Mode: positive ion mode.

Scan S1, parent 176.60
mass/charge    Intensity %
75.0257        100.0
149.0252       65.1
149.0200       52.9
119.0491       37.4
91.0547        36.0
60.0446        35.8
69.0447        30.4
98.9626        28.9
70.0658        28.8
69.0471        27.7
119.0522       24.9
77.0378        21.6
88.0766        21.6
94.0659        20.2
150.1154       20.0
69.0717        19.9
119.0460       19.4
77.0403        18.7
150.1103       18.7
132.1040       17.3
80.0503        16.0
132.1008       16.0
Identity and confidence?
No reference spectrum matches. Formula: undetermined. tR 15.2 min.

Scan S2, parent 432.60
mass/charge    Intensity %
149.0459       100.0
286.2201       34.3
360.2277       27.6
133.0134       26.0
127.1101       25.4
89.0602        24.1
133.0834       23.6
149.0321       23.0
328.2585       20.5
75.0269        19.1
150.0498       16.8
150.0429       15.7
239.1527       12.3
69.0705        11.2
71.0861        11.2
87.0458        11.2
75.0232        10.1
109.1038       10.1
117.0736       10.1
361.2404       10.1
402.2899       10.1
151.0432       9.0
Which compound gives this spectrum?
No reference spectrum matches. Formula: undetermined. Low-mass fragments fit 149.0459 C6H5N4O+, 89.0602 C4H9O2+. Often a marker: 89.0602 (polyethylene glycol unit); isomers are possible. tR 15.2 min.

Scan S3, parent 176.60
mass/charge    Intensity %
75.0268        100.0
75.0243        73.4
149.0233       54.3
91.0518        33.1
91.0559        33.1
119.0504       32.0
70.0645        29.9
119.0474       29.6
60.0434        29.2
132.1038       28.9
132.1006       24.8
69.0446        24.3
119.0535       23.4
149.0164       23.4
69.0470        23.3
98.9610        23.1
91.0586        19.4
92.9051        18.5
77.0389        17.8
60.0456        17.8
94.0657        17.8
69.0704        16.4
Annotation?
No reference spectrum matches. Formula: undetermined. tR 15.2 min.

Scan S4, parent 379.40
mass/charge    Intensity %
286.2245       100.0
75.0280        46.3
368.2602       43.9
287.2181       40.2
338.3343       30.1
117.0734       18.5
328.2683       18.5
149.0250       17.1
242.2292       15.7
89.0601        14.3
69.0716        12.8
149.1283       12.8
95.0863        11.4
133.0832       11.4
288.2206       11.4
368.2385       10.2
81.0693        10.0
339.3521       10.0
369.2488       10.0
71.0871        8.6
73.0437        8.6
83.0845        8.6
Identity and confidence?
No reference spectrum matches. Formula: undetermined. Low-mass fragments fit 149.1283 C6H17N2O2+, 89.0601 C4H9O2+. tR 15.2 min.

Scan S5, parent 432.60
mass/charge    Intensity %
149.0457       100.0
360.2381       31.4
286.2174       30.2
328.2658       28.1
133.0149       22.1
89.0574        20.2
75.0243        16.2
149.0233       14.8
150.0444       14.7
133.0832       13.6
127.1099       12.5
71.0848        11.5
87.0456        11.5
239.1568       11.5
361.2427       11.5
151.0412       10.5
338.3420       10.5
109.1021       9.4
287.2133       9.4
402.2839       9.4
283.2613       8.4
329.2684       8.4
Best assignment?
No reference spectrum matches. Formula: undetermined. Low-mass fragments fit 149.0457 C6H5N4O+. tR 15.2 min.

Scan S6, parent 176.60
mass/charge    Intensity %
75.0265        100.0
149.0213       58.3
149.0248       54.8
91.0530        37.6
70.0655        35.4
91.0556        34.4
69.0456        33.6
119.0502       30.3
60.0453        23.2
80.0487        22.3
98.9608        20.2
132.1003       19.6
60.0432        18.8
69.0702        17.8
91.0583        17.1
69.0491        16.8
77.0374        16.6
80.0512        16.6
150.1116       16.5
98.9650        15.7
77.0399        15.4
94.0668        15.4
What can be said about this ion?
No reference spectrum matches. Formula: undetermined. tR 15.2 min.

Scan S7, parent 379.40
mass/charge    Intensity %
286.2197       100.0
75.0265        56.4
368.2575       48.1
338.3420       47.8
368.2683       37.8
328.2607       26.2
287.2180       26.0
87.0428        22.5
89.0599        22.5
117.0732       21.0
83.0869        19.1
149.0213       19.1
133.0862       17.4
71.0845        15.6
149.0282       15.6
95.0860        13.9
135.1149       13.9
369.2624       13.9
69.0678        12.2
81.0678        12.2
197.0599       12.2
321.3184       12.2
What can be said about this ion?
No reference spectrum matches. Formula: undetermined. Low-mass fragments fit 133.0862 C6H13O3+, 95.0860 C7H11+, 89.0599 C4H9O2+. Often a marker: 133.0862 (polyethylene glycol unit), 89.0599 (polyethylene glycol unit); isomers are possible. tR 15.2 min.

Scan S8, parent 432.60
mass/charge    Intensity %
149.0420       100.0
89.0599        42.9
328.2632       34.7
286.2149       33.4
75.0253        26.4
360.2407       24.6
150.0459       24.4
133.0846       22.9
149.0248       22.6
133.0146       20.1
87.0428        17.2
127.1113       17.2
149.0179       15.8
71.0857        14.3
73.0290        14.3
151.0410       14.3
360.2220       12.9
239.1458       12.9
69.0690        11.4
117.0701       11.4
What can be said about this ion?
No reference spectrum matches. Formula: undetermined. Low-mass fragments fit 117.0701 C9H9+, 89.0599 C4H9O2+, 71.0857 C5H11+. Often a marker: 89.0599 (polyethylene glycol unit); isomers are possible. tR 15.2 min.

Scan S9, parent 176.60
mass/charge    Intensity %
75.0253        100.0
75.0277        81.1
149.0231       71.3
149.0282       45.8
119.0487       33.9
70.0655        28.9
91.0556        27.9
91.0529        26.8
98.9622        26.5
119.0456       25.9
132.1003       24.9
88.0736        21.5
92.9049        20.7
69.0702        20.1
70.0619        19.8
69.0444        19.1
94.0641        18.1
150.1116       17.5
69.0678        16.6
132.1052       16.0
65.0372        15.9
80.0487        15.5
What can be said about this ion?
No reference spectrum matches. Formula: undetermined. tR 15.2 min.

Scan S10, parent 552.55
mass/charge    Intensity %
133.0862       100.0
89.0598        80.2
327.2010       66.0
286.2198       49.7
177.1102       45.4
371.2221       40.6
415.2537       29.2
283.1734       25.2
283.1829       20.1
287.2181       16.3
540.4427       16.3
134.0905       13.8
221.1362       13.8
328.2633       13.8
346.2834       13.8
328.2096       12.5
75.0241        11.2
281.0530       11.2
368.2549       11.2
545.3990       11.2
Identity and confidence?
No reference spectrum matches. Formula: undetermined. Low-mass fragments fit 133.0862 C6H13O3+, 89.0598 C4H9O2+. Often a marker: 133.0862 (polyethylene glycol unit), 89.0598 (polyethylene glycol unit); isomers are possible. tR 15.2 min.

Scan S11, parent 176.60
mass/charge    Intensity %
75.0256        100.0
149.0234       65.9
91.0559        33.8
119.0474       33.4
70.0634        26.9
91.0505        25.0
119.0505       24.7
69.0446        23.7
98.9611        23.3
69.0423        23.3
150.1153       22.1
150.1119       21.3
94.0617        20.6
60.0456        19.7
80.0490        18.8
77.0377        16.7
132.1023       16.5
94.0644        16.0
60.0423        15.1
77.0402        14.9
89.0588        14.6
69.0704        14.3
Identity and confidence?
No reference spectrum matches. Formula: undetermined. tR 15.2 min.

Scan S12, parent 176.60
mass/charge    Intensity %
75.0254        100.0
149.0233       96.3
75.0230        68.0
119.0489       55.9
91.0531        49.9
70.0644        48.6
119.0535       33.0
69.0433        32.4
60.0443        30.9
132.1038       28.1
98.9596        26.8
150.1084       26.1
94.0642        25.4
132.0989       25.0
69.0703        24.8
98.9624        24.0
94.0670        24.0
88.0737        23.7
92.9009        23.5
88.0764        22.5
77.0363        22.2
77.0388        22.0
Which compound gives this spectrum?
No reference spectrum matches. Formula: undetermined. tR 15.2 min.

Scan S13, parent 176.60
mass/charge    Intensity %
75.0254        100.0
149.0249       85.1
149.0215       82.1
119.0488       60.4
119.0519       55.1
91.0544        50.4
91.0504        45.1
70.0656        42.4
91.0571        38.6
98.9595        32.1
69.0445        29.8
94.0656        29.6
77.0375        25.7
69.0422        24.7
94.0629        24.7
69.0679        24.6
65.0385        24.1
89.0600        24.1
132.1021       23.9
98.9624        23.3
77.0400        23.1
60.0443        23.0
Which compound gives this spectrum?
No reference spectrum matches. Formula: undetermined. tR 15.2 min.

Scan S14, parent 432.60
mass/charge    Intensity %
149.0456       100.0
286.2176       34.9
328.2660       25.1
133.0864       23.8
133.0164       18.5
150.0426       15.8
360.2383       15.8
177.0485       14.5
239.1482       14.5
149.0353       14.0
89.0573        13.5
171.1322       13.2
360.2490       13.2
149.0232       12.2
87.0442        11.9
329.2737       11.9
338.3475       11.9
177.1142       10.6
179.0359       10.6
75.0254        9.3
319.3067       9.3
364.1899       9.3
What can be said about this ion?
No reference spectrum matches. Formula: undetermined. Low-mass fragments fit 149.0456 C6H5N4O+, 133.0864 C6H13O3+, 87.0442 C4H7O2+. Often a marker: 133.0864 (polyethylene glycol unit); isomers are possible. tR 15.3 min.

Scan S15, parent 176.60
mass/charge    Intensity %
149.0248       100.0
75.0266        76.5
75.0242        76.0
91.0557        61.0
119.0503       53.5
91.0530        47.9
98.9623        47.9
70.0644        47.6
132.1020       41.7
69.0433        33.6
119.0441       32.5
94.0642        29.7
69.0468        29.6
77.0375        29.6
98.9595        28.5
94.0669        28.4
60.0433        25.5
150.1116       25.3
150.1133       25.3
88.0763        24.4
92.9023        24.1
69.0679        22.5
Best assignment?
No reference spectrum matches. Formula: undetermined. tR 15.3 min.

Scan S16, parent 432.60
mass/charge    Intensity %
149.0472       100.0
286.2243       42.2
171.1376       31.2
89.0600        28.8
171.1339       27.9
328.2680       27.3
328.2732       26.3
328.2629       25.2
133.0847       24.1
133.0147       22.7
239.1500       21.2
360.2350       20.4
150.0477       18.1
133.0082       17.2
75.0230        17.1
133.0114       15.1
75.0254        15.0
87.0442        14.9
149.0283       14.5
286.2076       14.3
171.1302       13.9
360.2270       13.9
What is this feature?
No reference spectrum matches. Formula: undetermined. Low-mass fragments fit 171.1376 C10H19O2+, 89.0600 C4H9O2+, 87.0442 C4H7O2+. Often a marker: 89.0600 (polyethylene glycol unit); isomers are possible. tR 15.3 min.

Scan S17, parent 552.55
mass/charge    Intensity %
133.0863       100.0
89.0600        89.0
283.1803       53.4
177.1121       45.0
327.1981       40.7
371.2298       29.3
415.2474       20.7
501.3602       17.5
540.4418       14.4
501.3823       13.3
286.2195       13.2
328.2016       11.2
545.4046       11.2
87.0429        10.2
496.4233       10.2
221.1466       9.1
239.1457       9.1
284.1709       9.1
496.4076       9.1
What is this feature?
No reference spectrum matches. Formula: undetermined. Low-mass fragments fit 133.0863 C6H13O3+, 89.0600 C4H9O2+. Often a marker: 133.0863 (polyethylene glycol unit), 89.0600 (polyethylene glycol unit); isomers are possible. tR 15.3 min.

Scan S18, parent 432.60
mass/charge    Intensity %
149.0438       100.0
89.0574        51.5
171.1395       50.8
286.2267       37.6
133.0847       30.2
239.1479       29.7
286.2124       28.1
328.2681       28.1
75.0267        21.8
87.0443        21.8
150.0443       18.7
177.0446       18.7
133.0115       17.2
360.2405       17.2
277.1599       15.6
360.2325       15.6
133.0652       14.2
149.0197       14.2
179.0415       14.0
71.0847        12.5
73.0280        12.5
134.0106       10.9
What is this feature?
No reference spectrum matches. Formula: undetermined. Low-mass fragments fit 87.0443 C4H7O2+. tR 15.3 min.

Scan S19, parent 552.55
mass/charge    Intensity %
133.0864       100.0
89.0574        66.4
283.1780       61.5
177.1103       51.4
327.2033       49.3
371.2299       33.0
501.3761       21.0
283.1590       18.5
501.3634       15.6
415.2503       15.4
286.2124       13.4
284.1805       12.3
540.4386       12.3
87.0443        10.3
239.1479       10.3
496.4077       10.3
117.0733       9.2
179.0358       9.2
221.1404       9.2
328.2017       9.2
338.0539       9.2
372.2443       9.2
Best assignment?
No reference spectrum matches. Formula: undetermined. Low-mass fragments fit 133.0864 C6H13O3+, 87.0443 C4H7O2+. Often a marker: 133.0864 (polyethylene glycol unit); isomers are possible. tR 15.3 min.

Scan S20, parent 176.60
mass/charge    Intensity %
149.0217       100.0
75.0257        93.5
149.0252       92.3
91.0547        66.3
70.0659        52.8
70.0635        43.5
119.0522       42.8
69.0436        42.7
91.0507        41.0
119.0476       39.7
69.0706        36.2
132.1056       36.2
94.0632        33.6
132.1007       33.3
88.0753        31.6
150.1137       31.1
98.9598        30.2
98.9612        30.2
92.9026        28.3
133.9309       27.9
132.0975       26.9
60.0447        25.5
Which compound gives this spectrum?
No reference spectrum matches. Formula: undetermined. tR 15.3 min.

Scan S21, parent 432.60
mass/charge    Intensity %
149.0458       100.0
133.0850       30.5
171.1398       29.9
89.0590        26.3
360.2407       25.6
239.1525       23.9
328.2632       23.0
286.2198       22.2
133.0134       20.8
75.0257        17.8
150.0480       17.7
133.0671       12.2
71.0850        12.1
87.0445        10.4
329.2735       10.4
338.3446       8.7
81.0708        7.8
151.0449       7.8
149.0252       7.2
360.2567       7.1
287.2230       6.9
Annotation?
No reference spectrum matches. Formula: undetermined. Low-mass fragments fit 149.0458 C6H5N4O+, 87.0445 C4H7O2+. tR 15.3 min.

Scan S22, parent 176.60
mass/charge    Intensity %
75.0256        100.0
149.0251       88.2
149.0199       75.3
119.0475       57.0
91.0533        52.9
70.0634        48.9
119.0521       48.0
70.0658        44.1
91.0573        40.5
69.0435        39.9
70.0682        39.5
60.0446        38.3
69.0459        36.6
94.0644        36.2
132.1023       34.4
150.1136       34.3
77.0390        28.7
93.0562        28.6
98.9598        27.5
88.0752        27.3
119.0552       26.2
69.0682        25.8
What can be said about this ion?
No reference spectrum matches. Formula: undetermined. tR 15.3 min.

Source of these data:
Source given for the study: Water
Material: drinking water passive sampler extract
Method: in-house method, reversed-phase LC-HRMS
Keywords: Network
